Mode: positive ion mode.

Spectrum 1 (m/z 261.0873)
70.0655	3
74.0240	6	C2H4NO2+ loss of C11H9NO2
84.0811	10
86.0967	9
120.0810	4
129.1024	4
130.0654	5	C9H8N+ loss of C4H5NO4
132.0810	8	C9H10N+ loss of C4H3NO4
142.0655	4	C10H8N+ loss of C3H5NO4
145.0762	24	C9H9N2+ loss of C4H4O4
146.0605	3
170.0603	40	C11H8NO+ loss of C2H5NO3
171.0638	5
188.0709	100	C11H10NO2+ loss of C2H3NO2
189.0742	10
205.0974	7	C11H13N2O2+ loss of C2O2
216.1142	5
C13H13N2O4+; most likely C13H12N2O4 as [M+H]+. No structure assigned. Retention 1.5 min.
Ranked candidates for C13H12N2O4 [M+H]+: O=C(O)C1Cc2c([nH]c3ccccc23)C(C(=O)O)N1: 0.20; O=CC(=O)NC(Cc1c[nH]c2ccccc12)C(=O)O (in silico): 0.13; not listed: 0.67

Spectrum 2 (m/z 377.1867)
56.0501	16	C3H6N+
70.0656	100	C4H8N+
72.0812	57	C4H10N+
74.0604	15	C3H8NO+
84.0446	23	C4H6NO+
84.0810	93	C5H10N+
86.0967	95	C5H12N+
104.0530	23	C4H10NS+
110.0714	29	C5H8N3+
116.0708	80	C5H10NO2+
120.0809	40
129.1024	36
130.0865	26
136.0760	38	C8H10NO+
169.1338	14	C9H17N2O+
218.1031	13	C9H16NO5+ loss of C6H13N3S
235.1441	15	C13H19N2O2+ loss of C2H10N2O3S
323.1964	28
C15H29N4O5S+; most likely C15H28N4O5S as [M+H]+. No structure assigned. A better scan would help confirm this. Retention 1.6 min.

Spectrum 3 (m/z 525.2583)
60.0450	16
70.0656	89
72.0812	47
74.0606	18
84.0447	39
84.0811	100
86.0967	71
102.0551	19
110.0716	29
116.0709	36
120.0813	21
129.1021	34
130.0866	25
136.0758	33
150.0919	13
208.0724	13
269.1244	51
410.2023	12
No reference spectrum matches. No formula scored well. Low-mass fragments fit 150.0919 C9H12NO+, 116.0709 C5H10NO2+, 102.0551 C4H8NO2+, 86.0967 C5H12N+, 84.0811 C5H10N+, 84.0447 C4H6NO+, 74.0606 C3H8NO+, 72.0812 C4H10N+, 70.0656 C4H8N+, 60.0450 C2H6NO+. Possible markers: 86.0967 (leucine or isoleucine immonium), 84.0811 (lysine or pipecolate immonium), 84.0447 (glutamate or glutamine fragment). Retention 1.6 min.

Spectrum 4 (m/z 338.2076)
70.0656	40	C4H8N+
72.0812	32	C4H10N+
84.0445	10	C4H6NO+
84.0810	65	C5H10N+
86.0351	10
86.0967	61	C5H12N+
116.0708	16	C5H10NO2+
120.0808	12
129.1024	24
130.0865	15
136.0761	11	C8H10NO+
140.0687	10	C5H11NNaO2+ loss of C10H18N2O2
173.1286	12	C8H17N2O2+ loss of C7H12NNaO2
182.0817	11	C9H12NO3+ loss of C6H17N2NaO
234.1243	74
235.1276	14
239.1366	26	C10H20N2NaO3+ loss of C5H9NO
338.2063	100	C15H29N3NaO4+ (precursor)
C15H29N3NaO4+; most likely C15H29N3O4 as [M+Na]+. No structure assigned. A better scan would help confirm this. Retention 1.6 min.

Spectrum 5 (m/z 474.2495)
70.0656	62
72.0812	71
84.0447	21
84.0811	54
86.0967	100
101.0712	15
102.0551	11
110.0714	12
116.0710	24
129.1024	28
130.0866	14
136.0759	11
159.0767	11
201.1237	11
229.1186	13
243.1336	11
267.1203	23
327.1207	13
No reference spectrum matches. No formula scored well. Low-mass fragments fit 116.0710 C5H10NO2+, 102.0551 C4H8NO2+, 101.0712 C4H9N2O+, 86.0967 C5H12N+, 84.0811 C5H10N+, 84.0447 C4H6NO+, 72.0812 C4H10N+, 70.0656 C4H8N+. Possible markers: 86.0967 (leucine or isoleucine immonium), 84.0811 (lysine or pipecolate immonium), 84.0447 (glutamate or glutamine fragment). Retention 1.6 min.

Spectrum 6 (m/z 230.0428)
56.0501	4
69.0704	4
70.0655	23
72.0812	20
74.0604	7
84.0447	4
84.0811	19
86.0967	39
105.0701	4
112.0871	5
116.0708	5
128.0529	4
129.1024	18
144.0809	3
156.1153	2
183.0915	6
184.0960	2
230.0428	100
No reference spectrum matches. Tentative formulas, best first: C5H13NO7P+ (score 0.25, explains 62%). Low-mass fragments fit 116.0708 C5H10NO2+, 105.0701 C8H9+, 84.0447 C4H6NO+, 74.0604 C3H8NO+, 72.0812 C4H10N+, 70.0655 C4H8N+, 56.0501 C3H6N+. Possible markers: 70.0655 (proline immonium). Retention 1.6 min.

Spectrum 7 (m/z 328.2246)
70.0656	24	C4H8N+
72.0812	29	C4H10N+
84.0810	13	C5H10N+
86.0967	83	C5H12N+
87.1000	4
89.0600	6
116.0708	100	C5H10NO2+
117.0743	5
129.1024	4
133.0860	4
136.0759	5	C8H10NO+ loss of C8H20N2O3
146.0603	8	C9H8NO+ loss of C7H22N2O3
185.1652	55	C10H21N2O+ loss of C6H9NO3
186.1688	6
188.0709	11
213.1602	24	C11H21N2O2+ loss of C5H9NO2
[M+H]+ of C16H29N3O4; a weak lead is Leu-Val-Pro, CC(C)CC(N)C(=O)NC(C(=O)N1CCCC1C(=O)O)C(C)C or something close to it. Likely class: Carboxylic acids and derivatives. Retention 1.6 min.
Ranked candidates for C16H29N3O4 [M+H]+: Ile-Val-Pro, CCC(C)C(N)C(=O)NC(C(=O)N1CCCC1C(=O)O)C(C)C: 0.10; Val-Ile-Pro, CCC(C)C(NC(=O)C(N)C(C)C)C(=O)N1CCCC1C(=O)O: 0.08; Leu-Val-Pro, CC(C)CC(N)C(=O)NC(C(=O)N1CCCC1C(=O)O)C(C)C: 0.06; Val-Leu-Pro, CC(C)CC(NC(=O)C(N)C(C)C)C(=O)N1CCCC1C(=O)O: 0.04; not listed: 0.72

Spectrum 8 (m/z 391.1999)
57.0705	10	C4H9+
70.0656	24	C4H8N+
71.0859	15	C5H11+
72.0812	12	C4H10N+
84.0447	7	C4H6NO+
84.0811	36	C5H10N+
86.0967	21	C5H12N+
110.0714	8	C5H8N3+
116.0708	12	C5H10NO2+
120.0809	14
129.1024	20
130.0865	9
136.0758	6	C8H10NO+
149.0237	100	C8H5O3+
150.0270	7
150.0585	7	C5H12NO2S+
167.0341	12	C8H7O4+
355.1879	5
Best ion formula, uncertain: C16H31N4O5S+. Retention 1.6 min.

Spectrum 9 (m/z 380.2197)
70.0656	17	C4H8N+
72.0812	100	C4H10N+
73.0845	4
84.0446	4	C4H6NO+
84.0810	22	C5H10N+
86.0966	22	C5H12N+
110.0716	4	C5H8N3+
116.0708	8	C5H10NO2+
120.0811	4
129.1025	8
130.0863	5
136.0759	6	C8H10NO+
171.1495	67	C9H19N2O+
172.1530	6
182.0816	8	C9H12NO3+ loss of C10H18N2O2
199.1443	29	C10H19N2O2+ loss of C9H11NO3
234.1243	8	C12H16N3O2+ loss of C7H14O3
247.1073	4
[M+H]+ of C19H29N3O5; a weak lead is Val-Val-Tyr, CC(C)C(N)C(=O)NC(C(=O)NC(Cc1ccc(O)cc1)C(=O)O)C(C)C or something close to it. Likely class: Polypeptides. Retention 1.6 min.
Ranked candidates for C19H29N3O5 [M+H]+: Val-Val-Tyr, CC(C)C(N)C(=O)NC(C(=O)NC(Cc1ccc(O)cc1)C(=O)O)C(C)C: 0.69; not listed: 0.31

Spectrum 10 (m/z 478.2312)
70.0655	88	C4H8N+
72.0811	46	C4H10N+
84.0446	25	C4H6NO+
84.0810	83	C5H10N+
86.0966	100	C5H12N+
110.0715	30	C5H8N3+
116.0707	36	C5H10NO2+
120.0813	17
129.1024	30
130.0502	21	C5H8NO3+
130.0865	18
143.0818	17	C6H11N2O2+
147.0766	36	C5H11N2O3+
164.1073	21	C10H14NO+
200.1275	16	C10H18NO3+
219.0802	17
260.1612	16	C11H22N3O4+
277.1907	20	C16H25N2O2+
C19H36N5O7S+; most likely C19H35N5O7S as [M+H]+. No structure assigned. A better scan would help confirm this. Retention 1.6 min.

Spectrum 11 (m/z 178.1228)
58.0657	19	C3H8N+ dimethyliminium
59.0736	1
73.0288	9
84.0810	2
91.0544	9	C7H7+ loss of C4H9NO
105.0338	3	C7H5O+ benzoyl
119.0494	43	C8H7O+ (*CC(=O)c1ccccc1)
120.0527	4
128.9510	3
135.9456	1
146.9618	2
149.0125	3
178.1229	100	C11H16NO+ (precursor)
Likely trimethyl(phenacyl)azanium, C[N+](C)(C)CC(=O)c1ccccc1 (C11H16NO, [M]+). Retention 1.7 min.
Ranked candidates for C11H16NO [M]+: trimethyl(phenacyl)azanium, C[N+](C)(C)CC(=O)c1ccccc1: 0.76; not listed: 0.24

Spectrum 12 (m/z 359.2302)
70.0656	27	C4H8N+
72.0812	44	C4H10N+
83.0606	14	C4H7N2+
84.0446	18	C4H6NO+
84.0810	24	C5H10N+
86.0967	100	C5H12N+
116.0708	14	C5H10NO2+
129.1024	11
132.1021	90	C6H14NO2+
138.0915	9	C8H12NO+
155.1181	11	C8H15N2O+
182.1291	77	C9H16N3O+ loss of C7H15NO4
183.1132	77	C9H15N2O2+ loss of C7H16N2O3
200.1397	32	C9H18N3O2+ loss of C7H13NO3
210.1241	26	C10H16N3O2+ loss of C6H15NO3
211.1080	11	C10H15N2O3+ loss of C6H16N2O2
228.1347	14	C10H18N3O3+ loss of C6H13NO2
341.2192	33	C16H29N4O4+ loss of H2O
[M+H]+ of C16H30N4O5; a weak lead is Gln-Val-Leu, CC(C)CC(NC(=O)C(NC(=O)C(N)CCC(N)=O)C(C)C)C(=O)O or something close to it. Retention 1.7 min.
Ranked candidates for C16H30N4O5 [M+H]+: Gln-Val-Leu, CC(C)CC(NC(=O)C(NC(=O)C(N)CCC(N)=O)C(C)C)C(=O)O: 0.33; Gln-Val-Ile, CCC(C)C(NC(=O)C(NC(=O)C(N)CCC(N)=O)C(C)C)C(=O)O: 0.12; not listed: 0.55

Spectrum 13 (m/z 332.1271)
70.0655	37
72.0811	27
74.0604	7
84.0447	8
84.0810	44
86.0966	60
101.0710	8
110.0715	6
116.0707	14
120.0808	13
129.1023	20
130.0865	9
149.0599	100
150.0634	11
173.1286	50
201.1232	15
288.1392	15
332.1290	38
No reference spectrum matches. Tentative formulas, best first: C13H22N3O5S+ (score 0.22, explains 100%). Mass differences fit CO2 to 288.1392. Low-mass fragments fit 116.0707 C5H10NO2+, 101.0710 C4H9N2O+, 86.0966 C5H12N+, 84.0810 C5H10N+, 84.0447 C4H6NO+, 74.0604 C3H8NO+, 72.0811 C4H10N+, 70.0655 C4H8N+. Possible markers: 86.0966 (leucine or isoleucine immonium), 84.0810 (lysine or pipecolate immonium), 70.0655 (proline immonium). Retention 1.7 min.

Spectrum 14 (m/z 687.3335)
70.0655	97	C4H8N+
72.0812	14	C4H10N+
84.0811	22	C5H10N+
86.0966	43	C5H12N+
87.0556	24	C3H7N2O+
129.0660	13	C5H9N2O2+
129.1021	12
169.1344	13	C9H17N2O+
197.1286	17	C10H17N2O2+
201.1237	12	C9H17N2O3+
217.1186	100
230.0772	15
243.1091	12
287.0990	13
358.1364	25
426.1991	16
443.2281	14
471.2191	17
C28H47N8O12+; most likely C28H46N8O12 as [M+H]+. No structure assigned. Likely class: Polypeptides. Retention 1.7 min.

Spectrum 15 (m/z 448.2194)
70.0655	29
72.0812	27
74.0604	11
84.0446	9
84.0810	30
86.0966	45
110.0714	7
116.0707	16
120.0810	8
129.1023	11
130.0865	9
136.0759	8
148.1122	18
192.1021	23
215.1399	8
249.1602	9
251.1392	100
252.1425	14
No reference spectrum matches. No formula scored well. Low-mass fragments fit 148.1122 C10H14N+, 116.0707 C5H10NO2+, 86.0966 C5H12N+, 84.0810 C5H10N+, 84.0446 C4H6NO+, 74.0604 C3H8NO+, 72.0812 C4H10N+, 70.0655 C4H8N+. Possible markers: 86.0966 (leucine or isoleucine immonium), 84.0810 (lysine or pipecolate immonium), 70.0655 (proline immonium). Retention 1.7 min.

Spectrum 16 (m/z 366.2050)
70.0655	24	C4H8N+
72.0811	26	C4H10N+
84.0447	8	C4H6NO+
84.0810	41	C5H10N+
86.0966	100	C5H12N+
110.0714	8	C5H8N3+
116.0708	13	C5H10NO2+
120.0809	9
129.1023	19
130.0865	9
136.0760	10	C8H10NO+
147.1131	6	C6H15N2O2+
155.0429	9
157.1338	22	C8H17N2O+
182.0811	13	C9H12NO3+ loss of C9H16N2O2
185.1287	16	C9H17N2O2+ loss of C9H11NO3
253.1184	7	C12H17N2O4+ loss of C6H11NO
254.1110	17
[M+H]+ of C18H27N3O5; a weak lead is Leu-Ala-Tyr, CC(C)CC(N)C(=O)NC(C)C(=O)NC(Cc1ccc(O)cc1)C(=O)O or something close to it. Likely class: Polypeptides. Retention 1.7 min.

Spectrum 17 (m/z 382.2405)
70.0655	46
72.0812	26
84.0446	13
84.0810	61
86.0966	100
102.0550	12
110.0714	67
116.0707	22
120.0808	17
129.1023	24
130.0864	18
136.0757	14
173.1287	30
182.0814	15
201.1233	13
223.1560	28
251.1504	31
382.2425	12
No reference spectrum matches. No formula scored well. Low-mass fragments fit 116.0707 C5H10NO2+, 102.0550 C4H8NO2+, 86.0966 C5H12N+, 84.0810 C5H10N+, 84.0446 C4H6NO+, 72.0812 C4H10N+, 70.0655 C4H8N+. Possible markers: 86.0966 (leucine or isoleucine immonium), 84.0810 (lysine or pipecolate immonium), 70.0655 (proline immonium). Retention 1.7 min.

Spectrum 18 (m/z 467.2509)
70.0655	5	C4H8N+
72.0811	3	C4H10N+
84.0810	9	C5H10N+
86.0966	9	C5H12N+
116.0707	2	C5H10NO2+
129.1024	4
130.0864	2
155.1182	2	C8H15N2O+
191.1180	6	C11H15N2O+
201.1235	4	C9H17N2O3+
252.1704	2	C13H22N3O2+
296.1594	2	C14H22N3O4+ loss of C8H13NO3
318.2176	6	C18H28N3O2+ loss of C4H7NO5
362.2079	17	C19H28N3O4+ loss of C3H7NO3
363.2106	3
423.2617	3	C21H35N4O5+ loss of CO2
425.2396	6	C20H33N4O6+ loss of C2H2O
467.2504	100	C22H35N4O7+ (precursor)
Best ion formula, uncertain: C22H35N4O7+. Retention 1.8 min.

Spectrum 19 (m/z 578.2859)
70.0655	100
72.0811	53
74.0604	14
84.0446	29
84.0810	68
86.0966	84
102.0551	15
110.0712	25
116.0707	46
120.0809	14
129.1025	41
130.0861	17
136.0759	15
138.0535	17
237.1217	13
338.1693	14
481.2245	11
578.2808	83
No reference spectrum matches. No formula scored well. Low-mass fragments fit 116.0707 C5H10NO2+, 102.0551 C4H8NO2+, 86.0966 C5H12N+, 84.0810 C5H10N+, 84.0446 C4H6NO+, 74.0604 C3H8NO+, 72.0811 C4H10N+, 70.0655 C4H8N+. Possible markers: 86.0966 (leucine or isoleucine immonium), 84.0810 (lysine or pipecolate immonium), 84.0446 (glutamate or glutamine fragment). Retention 1.8 min.

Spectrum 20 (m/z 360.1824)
70.0655	94	C4H8N+
72.0811	68	C4H10N+
74.0604	9	C3H8NO+
84.0447	13	C4H6NO+
84.0810	56	C5H10N+
86.0966	100	C5H12N+
110.0715	9
116.0707	30	C5H10NO2+
120.0808	17
129.1023	25
130.0863	12
132.1019	9	C6H14NO2+
136.0757	8	C8H10NO+
163.0756	17	C10H11O2+ loss of C10H15NO3
183.1494	35
211.1447	12
228.1347	10
235.0692	54
Ion formula C20H26NO5+; adduct and structure open. A better scan would help confirm this. Retention 1.8 min.
Ranked candidates for C20H22O5 [M+NH4]+: Di(propylene glycol) dibenzoate, CC(COCC(C)OC(=O)c1ccccc1)OC(=O)c1ccccc1: 0.24; not listed: 0.76

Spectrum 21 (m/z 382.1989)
60.0449	13	C2H6NO+
70.0656	47	C4H8N+
72.0812	33	C4H10N+
84.0446	14	C4H6NO+
84.0810	66	C5H10N+
86.0966	89	C5H12N+
87.0555	10	C3H7N2O+
110.0714	24	C5H8N3+
116.0707	28	C5H10NO2+
120.0810	17
129.1024	25
130.0865	13
136.0760	16	C8H10NO+
173.1287	100	C8H17N2O2+
182.0813	21	C9H12NO3+
201.1236	26	C9H17N2O3+ loss of C9H11NO3
217.0644	22
249.0873	27	C12H13N2O4+ loss of C6H15NO2
C18H28N3O6+; most likely C18H27N3O6 as [M+H]+. No structure assigned. Likely class: Polypeptides. Retention 1.9 min.
Ranked candidates for C18H27N3O6 [M+H]+: Ser-Leu-Tyr, CC(C)CC(NC(=O)C(N)CO)C(=O)NC(Cc1ccc(O)cc1)C(=O)O: 0.30; Ser-Ile-Tyr, CCC(C)C(NC(=O)C(N)CO)C(=O)NC(Cc1ccc(O)cc1)C(=O)O: 0.12; not listed: 0.58

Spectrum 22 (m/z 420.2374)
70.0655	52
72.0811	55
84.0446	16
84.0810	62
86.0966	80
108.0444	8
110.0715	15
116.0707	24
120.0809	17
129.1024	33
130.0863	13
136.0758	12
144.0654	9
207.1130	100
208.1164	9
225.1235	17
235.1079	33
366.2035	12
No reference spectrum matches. No formula scored well. Low-mass fragments fit 144.0654 C6H10NO3+, 116.0707 C5H10NO2+, 86.0966 C5H12N+, 84.0810 C5H10N+, 84.0446 C4H6NO+, 72.0811 C4H10N+, 70.0655 C4H8N+. Possible markers: 86.0966 (leucine or isoleucine immonium), 84.0810 (lysine or pipecolate immonium), 84.0446 (glutamate or glutamine fragment). Retention 1.9 min.

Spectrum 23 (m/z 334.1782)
70.0655	100	C4H8N+
72.0811	26	C4H10N+
84.0810	72	C5H10N+
86.0966	89	C5H12N+
116.0707	50	C5H10NO2+
120.0809	52
129.1024	28
130.0863	14
141.1022	20	C7H13N2O+ loss of C7H15NO3S
157.1339	21	C8H17N2O+ loss of C6H11NO3S
163.1232	21	C10H15N2+ loss of C4H13NO4S
169.0973	14	C8H13N2O2+ loss of C6H15NO2S
177.1023	11	C10H13N2O+ loss of C4H15NO3S
188.0708	28
263.1392	24
274.1913	24
289.2021	98
334.1753	22
C14H28N3O4S+; most likely C14H27N3O4S as [M+H]+. No structure assigned. A better scan would help confirm this. Retention 1.9 min.
Ranked candidates for C14H27N3O4S [M+H]+: Ala-Ile-Met, CCC(C)C(NC(=O)C(C)N)C(=O)NC(CCSC)C(=O)O: 0.26; Ala-Leu-Met, CSCCC(NC(=O)C(CC(C)C)NC(=O)C(C)N)C(=O)O: 0.07; not listed: 0.67

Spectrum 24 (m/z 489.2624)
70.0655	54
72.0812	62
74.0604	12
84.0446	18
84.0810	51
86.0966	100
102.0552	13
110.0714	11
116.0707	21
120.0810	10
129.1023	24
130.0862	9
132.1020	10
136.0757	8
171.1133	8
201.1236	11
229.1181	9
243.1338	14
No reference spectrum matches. Tentative formulas, best first: C23H41N2O7S+ (score 0.09, explains 96%). Low-mass fragments fit 116.0707 C5H10NO2+, 102.0552 C4H8NO2+, 86.0966 C5H12N+, 84.0810 C5H10N+, 84.0446 C4H6NO+, 74.0604 C3H8NO+, 72.0812 C4H10N+, 70.0655 C4H8N+. Possible markers: 86.0966 (leucine or isoleucine immonium), 84.0810 (lysine or pipecolate immonium), 84.0446 (glutamate or glutamine fragment). Retention 1.9 min.

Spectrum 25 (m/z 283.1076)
96.0445	11	C5H6NO+ loss of C11H9NO2
118.0652	5	C8H8N+ loss of C8H7NO3
144.0809	9	C10H10N+ loss of C6H5NO3
146.0602	53	C9H8NO+ loss of C7H7NO2
147.0636	5
188.0707	100	C11H10NO2+ loss of C5H5NO
189.0741	12
283.1075	5	C16H15N2O3+ (precursor)
Ion formula C16H15N2O3+; adduct and structure open. A better scan would help confirm this. Retention 1.9 min.
Ranked candidates for C16H15N2O3 [M]+: O=C(O)C(Cc1c[nH]c2ccccc12)[n+]1cccc(O)c1 (in silico): 0.18; not listed: 0.82

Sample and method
Sample origin: Mus musculus
Mass spectrometer: Q Exactive
Material: feces
Strain: C57BL/6N
Method: C18 UHPLC, Q Exactive, positive mode
Title: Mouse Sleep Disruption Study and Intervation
